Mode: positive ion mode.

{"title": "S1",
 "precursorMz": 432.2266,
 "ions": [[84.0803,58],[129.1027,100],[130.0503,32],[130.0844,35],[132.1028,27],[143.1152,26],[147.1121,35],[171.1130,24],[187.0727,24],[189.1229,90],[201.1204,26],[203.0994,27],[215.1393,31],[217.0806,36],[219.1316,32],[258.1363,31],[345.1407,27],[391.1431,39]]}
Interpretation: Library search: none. No confident formula. Low-mass fragments fit 147.1121 C6H15N2O2+, 130.0503 C5H8NO3+, 129.1027 C6H13N2O+, 84.0803 C5H10N+. Often a marker: 84.0803 (lysine or pipecolate immonium); isomers are possible. Retention 72 s.

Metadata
Source: Mus musculus
Instrument: maXis
Preparation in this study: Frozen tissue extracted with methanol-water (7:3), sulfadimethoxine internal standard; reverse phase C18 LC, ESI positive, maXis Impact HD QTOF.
Material: caecum
Extract: methanol-water (7:3)
Background: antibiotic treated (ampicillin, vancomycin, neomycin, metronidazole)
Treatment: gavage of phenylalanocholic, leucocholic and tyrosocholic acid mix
Health: healthy
Method: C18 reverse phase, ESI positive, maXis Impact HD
Dataset: Antibiotic Mice All Tissue
